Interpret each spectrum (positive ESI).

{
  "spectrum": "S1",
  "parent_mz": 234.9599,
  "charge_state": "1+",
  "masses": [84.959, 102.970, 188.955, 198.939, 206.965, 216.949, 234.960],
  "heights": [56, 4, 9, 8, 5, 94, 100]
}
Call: Likely inorganic or metal-containing ion. Retention time: 0.6 min.

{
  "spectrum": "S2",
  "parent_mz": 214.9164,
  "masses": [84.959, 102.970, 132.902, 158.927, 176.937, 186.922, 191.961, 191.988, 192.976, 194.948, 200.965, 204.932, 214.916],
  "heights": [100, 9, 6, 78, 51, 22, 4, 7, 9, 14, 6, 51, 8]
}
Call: Likely inorganic or metal-containing ion. Retention time: 0.6 min.

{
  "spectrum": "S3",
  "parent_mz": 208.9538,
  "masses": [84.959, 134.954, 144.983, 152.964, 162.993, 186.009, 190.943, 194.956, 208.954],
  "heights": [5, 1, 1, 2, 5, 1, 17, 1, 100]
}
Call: Likely inorganic or metal-containing ion. Retention time: 0.6 min.

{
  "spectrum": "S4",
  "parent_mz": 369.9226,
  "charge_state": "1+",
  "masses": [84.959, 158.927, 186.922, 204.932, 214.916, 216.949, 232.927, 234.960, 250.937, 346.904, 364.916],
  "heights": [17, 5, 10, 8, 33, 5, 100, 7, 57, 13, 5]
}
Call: Likely inorganic or metal-containing ion. Retention time: 0.6 min.

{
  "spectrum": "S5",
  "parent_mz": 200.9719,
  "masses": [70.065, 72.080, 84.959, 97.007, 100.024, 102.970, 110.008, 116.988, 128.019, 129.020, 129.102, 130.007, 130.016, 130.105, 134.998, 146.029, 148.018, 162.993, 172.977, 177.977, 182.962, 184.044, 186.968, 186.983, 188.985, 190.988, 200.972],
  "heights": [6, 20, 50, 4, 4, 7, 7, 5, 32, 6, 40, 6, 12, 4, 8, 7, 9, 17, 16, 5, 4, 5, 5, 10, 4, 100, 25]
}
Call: Probably not a sample metabolite as such: calcium adduct ion, CaC8H3NO3+. A better scan would help confirm this. Retention time: 0.6 min.

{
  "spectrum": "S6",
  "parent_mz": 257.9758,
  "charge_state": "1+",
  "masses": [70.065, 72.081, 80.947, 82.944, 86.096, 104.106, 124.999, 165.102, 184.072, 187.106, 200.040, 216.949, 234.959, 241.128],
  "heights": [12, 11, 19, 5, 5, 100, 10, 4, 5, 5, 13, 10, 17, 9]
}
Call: Likely inorganic or metal-containing ion. A better scan would help confirm this. Retention time: 0.6 min.

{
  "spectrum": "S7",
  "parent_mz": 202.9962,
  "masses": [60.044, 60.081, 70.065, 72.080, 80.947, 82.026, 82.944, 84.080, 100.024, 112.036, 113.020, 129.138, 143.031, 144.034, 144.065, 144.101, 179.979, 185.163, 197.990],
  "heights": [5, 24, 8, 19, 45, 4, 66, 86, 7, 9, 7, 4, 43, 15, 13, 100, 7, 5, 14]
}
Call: Formula: undetermined. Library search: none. Retention time: 0.6 min.

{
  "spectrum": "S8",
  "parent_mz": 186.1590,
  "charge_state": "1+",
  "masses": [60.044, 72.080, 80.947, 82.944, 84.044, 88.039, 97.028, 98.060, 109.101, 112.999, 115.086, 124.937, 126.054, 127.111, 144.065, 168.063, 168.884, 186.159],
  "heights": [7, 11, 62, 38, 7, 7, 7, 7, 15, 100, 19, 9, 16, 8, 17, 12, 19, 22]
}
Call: By mass alone: 127.111 C8H15O+, 115.086 C5H11N2O+, 109.101 C8H13+, 98.060 C5H8NO+, 84.044 C4H6NO+, 72.080 C4H10N+, 60.044 C2H6NO+. Formula: undetermined. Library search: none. Retention time: 0.6 min.

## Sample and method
Source given for the study: environmental samples
Study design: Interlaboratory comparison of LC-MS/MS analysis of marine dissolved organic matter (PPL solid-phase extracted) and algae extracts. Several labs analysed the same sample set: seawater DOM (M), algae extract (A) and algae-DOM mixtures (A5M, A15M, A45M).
Method: laboratory 30
Material: algae extract 15% in marine DOM
Extract: PPL solid-phase extraction
Dataset: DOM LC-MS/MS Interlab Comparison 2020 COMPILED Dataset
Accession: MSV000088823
